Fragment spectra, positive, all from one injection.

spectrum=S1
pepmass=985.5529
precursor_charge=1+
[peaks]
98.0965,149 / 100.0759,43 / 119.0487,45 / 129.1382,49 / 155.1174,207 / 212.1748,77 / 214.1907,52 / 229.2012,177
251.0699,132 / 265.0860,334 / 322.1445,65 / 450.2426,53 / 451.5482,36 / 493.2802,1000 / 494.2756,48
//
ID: Best ion formula, uncertain: C56H73N8O8+. Confidence 0.62. RT = 158 s.
Assigned peaks: 98.0965 C6H12N+; 100.0759 C5H10NO+; 119.0487 C8H7O+; 129.1382 C7H17N2+; 155.1174 C8H15N2O+; 212.1748 C11H22N3O+; 214.1907 C11H24N3O+; 251.0699 C16H11O3+; 265.0860 C17H13O3+; 322.1445 C20H20NO3+; 450.2426 C31H32NO2+

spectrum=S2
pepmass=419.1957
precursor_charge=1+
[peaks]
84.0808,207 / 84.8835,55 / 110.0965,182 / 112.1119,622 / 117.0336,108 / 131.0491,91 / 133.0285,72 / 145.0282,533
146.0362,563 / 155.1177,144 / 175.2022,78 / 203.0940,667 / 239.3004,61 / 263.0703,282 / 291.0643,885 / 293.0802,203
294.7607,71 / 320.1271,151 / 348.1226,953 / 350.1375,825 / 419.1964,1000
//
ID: Small ions: 155.1177 C8H15N2O+, 112.1119 C7H14N+, 110.0965 C7H12N+, 84.0808 C5H10N+. Tentative formulas, best first: C25H27N2O4+, score 0.14. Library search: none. RT = 159 s

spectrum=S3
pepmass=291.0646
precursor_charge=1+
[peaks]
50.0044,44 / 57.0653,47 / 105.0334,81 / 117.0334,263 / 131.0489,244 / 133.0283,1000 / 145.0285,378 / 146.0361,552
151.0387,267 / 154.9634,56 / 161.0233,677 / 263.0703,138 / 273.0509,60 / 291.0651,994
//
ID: Probably not a sample metabolite as such: calcium adduct ion, CaC12H15N2O4+. Confidence 0.55. RT = 159 s

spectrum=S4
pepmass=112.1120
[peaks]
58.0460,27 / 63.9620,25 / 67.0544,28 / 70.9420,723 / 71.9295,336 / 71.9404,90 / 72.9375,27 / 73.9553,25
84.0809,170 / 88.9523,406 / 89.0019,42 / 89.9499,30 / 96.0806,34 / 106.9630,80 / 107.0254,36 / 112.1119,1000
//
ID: Best ion formula, uncertain: C7H14N+. Some main peaks are unassigned, so the spectrum may be mixed. RT = 160 s

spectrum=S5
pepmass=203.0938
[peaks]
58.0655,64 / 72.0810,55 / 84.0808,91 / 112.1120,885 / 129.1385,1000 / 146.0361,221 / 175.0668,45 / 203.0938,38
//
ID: Small ions: 112.1120 C7H14N+, 84.0808 C5H10N+, 72.0810 C4H10N+, 58.0655 C3H8N+. No formula scored well. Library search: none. RT = 161 s

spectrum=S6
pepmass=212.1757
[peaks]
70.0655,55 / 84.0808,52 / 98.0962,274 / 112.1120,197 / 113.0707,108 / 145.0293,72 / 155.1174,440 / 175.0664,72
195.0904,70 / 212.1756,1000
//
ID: Likely formula C11H21N3O ([M+H]+, ion C11H22N3O+). Confidence 0.77. RT = 162 s.
Assigned peaks: 70.0655 C4H8N+ loss of C7H14N2O; 84.0808 C5H10N+ loss of C6H12N2O; 98.0962 C6H12N+ loss of C5H10N2O; 112.1120 C7H14N+ loss of C4H8N2O; 113.0707 C5H9N2O+ loss of C6H13N; 155.1174 C8H15N2O+ loss of C3H7N; 212.1756 C11H22N3O+ precursor

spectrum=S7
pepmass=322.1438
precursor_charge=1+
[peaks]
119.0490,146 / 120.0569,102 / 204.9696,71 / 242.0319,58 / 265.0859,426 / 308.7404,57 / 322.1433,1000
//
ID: Best ion formula, uncertain: C20H20NO3+. Confidence 0.73. RT = 163 s.
Assigned peaks: 119.0490 C8H7O+; 120.0569 C8H8O+•; 265.0859 C17H13O3+ loss of C3H7N; 322.1433 C20H20NO3+ precursor

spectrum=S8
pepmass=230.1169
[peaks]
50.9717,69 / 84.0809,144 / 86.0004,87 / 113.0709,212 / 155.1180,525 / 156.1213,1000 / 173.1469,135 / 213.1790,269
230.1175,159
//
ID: Best ion formula, uncertain: C14H16NO2+. This scan alone may not settle the call. RT = 165 s

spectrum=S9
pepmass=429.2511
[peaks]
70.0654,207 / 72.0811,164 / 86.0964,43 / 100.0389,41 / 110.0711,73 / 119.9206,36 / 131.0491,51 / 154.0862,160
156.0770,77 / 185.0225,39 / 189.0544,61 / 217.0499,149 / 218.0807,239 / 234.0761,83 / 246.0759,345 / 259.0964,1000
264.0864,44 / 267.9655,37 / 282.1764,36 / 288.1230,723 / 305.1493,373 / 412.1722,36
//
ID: Small ions: 156.0770 C6H10N3O2+, 154.0862 C8H12NO2+, 110.0711 C5H8N3+, 72.0811 C4H10N+, 70.0654 C4H8N+. No formula scored well. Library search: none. RT = 169 s

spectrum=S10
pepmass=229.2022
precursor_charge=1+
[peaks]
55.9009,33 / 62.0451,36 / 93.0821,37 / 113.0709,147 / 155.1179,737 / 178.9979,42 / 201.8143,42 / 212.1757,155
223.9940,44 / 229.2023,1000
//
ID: Likely formula C11H24N4O ([M+H]+, ion C11H25N4O+). Confidence 0.89. RT = 171 s.
Candidates for C11H24N4O [M+H]+, with the chance of each: 15% NCCCNCCCCN1CCCNC1=O (in silico); 3% N-(3-aminopropyl)-N'-(3-isocyanatopropyl)butane-1,4-diamine, NCCCNCCCCNCCCN=C=O; 82% not listed
Assigned peaks: 113.0709 C5H9N2O+ loss of C6H16N2; 155.1179 C8H15N2O+ loss of C3H10N2; 212.1757 C11H22N3O+ loss of NH3; 229.2023 C11H25N4O+ precursor

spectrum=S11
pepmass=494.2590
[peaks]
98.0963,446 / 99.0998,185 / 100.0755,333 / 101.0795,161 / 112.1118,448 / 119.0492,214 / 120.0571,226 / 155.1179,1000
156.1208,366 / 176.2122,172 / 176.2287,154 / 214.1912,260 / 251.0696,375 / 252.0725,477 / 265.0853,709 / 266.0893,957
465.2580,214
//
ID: Small ions: 155.1179 C8H15N2O+, 112.1118 C7H14N+, 100.0755 C5H10NO+, 98.0963 C6H12N+. No formula scored well. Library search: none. RT = 175 s

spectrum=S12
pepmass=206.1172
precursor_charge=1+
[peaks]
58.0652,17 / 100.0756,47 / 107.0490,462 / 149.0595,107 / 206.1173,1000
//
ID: Likely formula C12H15NO2 ([M+H]+, ion C12H16NO2+). Confidence 0.74. RT = 175 s.
Candidates, with the chance of each: 43% N-cyclopropyl-3-(4-hydroxyphenyl)propanamide, O=C(CCc1ccc(O)cc1)NC1CC1 as [M+H]+; 3% O=C(CCc1ccc(O)cc1)NCCCO as [M+H-H2O]+ (in silico); 54% not listed
Assigned peaks: 100.0756 C5H10NO+ loss of C7H6O; 107.0490 C7H7O+ loss of C5H9NO; 149.0595 C9H9O2+ loss of C3H7N; 206.1173 C12H16NO2+ precursor

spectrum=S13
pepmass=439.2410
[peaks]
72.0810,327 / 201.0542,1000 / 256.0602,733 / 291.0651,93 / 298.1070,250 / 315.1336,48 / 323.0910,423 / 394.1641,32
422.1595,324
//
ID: Best ion formula, uncertain: C25H32N3O4+. The selected precursor is its M+1 isotope peak. Confidence 0.69. RT = 180 s

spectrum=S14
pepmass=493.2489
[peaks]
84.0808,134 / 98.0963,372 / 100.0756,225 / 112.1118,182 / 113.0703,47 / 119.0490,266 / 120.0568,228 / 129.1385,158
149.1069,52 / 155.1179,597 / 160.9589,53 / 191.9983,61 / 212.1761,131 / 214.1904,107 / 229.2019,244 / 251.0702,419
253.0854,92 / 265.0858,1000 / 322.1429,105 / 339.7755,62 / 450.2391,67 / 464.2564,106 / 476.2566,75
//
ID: Small ions: 155.1179 C8H15N2O+, 149.1069 C9H13N2+, 129.1385 C7H17N2+, 112.1118 C7H14N+, 100.0756 C5H10NO+, 98.0963 C6H12N+, 84.0808 C5H10N+. No formula scored well. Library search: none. RT = 182 s

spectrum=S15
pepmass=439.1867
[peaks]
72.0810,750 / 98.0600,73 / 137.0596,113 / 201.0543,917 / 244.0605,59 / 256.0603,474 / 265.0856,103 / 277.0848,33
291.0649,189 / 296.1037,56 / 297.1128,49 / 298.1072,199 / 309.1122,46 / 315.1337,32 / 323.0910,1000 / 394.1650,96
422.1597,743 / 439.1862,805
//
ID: Likely formula C24H26N2O6 ([M+H]+, ion C24H27N2O6+). Confidence 0.85. RT = 191 s.
Assigned peaks: 72.0810 C4H10N+; 98.0600 C5H8NO+; 137.0596 C8H9O2+; 201.0543 C12H9O3+; 244.0605 C13H10NO4+ loss of C11H17NO2; 256.0603 C14H10NO4+ loss of C10H17NO2; 265.0856 C17H13O3+ loss of C7H14N2O3; 291.0649 C18H11O4+ loss of C6H16N2O2; 297.1128 C18H17O4+ loss of C6H10N2O2; 298.1072 C17H16NO4+ loss of C7H11NO2; 309.1122 C19H17O4+ loss of C5H10N2O2; 323.0910 C19H15O5+ loss of C5H12N2O; 394.1650 C23H24NO5+ loss of CH3NO; 422.1597 C24H24NO6+ loss of NH3; 439.1862 C24H27N2O6+ precursor

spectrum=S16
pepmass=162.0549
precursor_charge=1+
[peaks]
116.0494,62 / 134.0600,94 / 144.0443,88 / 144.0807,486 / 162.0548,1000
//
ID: Likely formula C9H7NO2 ([M+H]+, ion C9H8NO2+). RT = 193 s

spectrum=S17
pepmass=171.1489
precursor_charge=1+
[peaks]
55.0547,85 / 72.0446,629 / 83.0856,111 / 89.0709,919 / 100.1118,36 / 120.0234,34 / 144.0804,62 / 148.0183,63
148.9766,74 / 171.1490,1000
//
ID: Likely formula C9H18N2O ([M+H]+, ion C9H19N2O+). Confidence 0.89. RT = 199 s.
Candidates for C9H18N2O [M+H]+, with the chance of each: 24% 3-Cyclohexyl-1,1-dimethylurea, CN(C)C(=O)NC1CCCCC1; 76% not listed
Assigned peaks: 55.0547 C4H7+ loss of C5H12N2O; 72.0446 C3H6NO+ loss of C6H13N; 83.0856 C6H11+ loss of C3H8N2O; 89.0709 C3H9N2O+ loss of C6H10; 171.1490 C9H19N2O+ precursor

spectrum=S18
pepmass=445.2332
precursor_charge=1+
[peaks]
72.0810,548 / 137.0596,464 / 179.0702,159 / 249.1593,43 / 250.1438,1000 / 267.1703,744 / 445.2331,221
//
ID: [M+H]+ of C24H32N2O6; best candidate, uncertain: JBIR-94, COc1cc(CCC(=O)NCCCCNC(=O)CCc2ccc(O)c(OC)c2)ccc1O. Class: Phenols. Confidence 0.70. RT = 204 s.
Candidates for C24H32N2O6 [M+H]+, with the chance of each: 70% JBIR-94, COc1cc(CCC(=O)NCCCCNC(=O)CCc2ccc(O)c(OC)c2)ccc1O; 30% not listed
Assigned peaks: 72.0810 C4H10N+; 137.0596 C8H9O2+; 179.0702 C10H11O3+; 249.1593 C14H21N2O2+ loss of C10H12O4; 250.1438 C14H20NO3+ loss of C10H13NO3; 267.1703 C14H23N2O3+ loss of C10H10O3; 445.2331 C24H33N2O6+ precursor

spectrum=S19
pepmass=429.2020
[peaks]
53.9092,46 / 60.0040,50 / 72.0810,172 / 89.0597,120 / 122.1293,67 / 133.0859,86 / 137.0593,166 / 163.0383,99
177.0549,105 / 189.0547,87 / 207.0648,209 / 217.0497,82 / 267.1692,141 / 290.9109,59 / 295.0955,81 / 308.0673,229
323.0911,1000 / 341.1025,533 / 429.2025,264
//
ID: Best ion formula, uncertain: C23H29N2O6+. Another ion of the same compound would help confirm this. Confidence 0.74. RT = 204 s.
Assigned peaks: 72.0810 C4H10N+; 137.0593 C8H9O2+; 163.0383 C9H7O3+; 177.0549 C10H9O3+; 189.0547 C11H9O3+; 207.0648 C11H11O4+; 217.0497 C12H9O4+; 267.1692 C14H23N2O3+ loss of C9H6O3; 295.0955 C18H15O4+ loss of C5H14N2O2; 341.1025 C19H17O6+ loss of C4H12N2; 429.2025 C23H29N2O6+ precursor

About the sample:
Source given for the study: environmental samples
Acquired on: Q Exactive
Study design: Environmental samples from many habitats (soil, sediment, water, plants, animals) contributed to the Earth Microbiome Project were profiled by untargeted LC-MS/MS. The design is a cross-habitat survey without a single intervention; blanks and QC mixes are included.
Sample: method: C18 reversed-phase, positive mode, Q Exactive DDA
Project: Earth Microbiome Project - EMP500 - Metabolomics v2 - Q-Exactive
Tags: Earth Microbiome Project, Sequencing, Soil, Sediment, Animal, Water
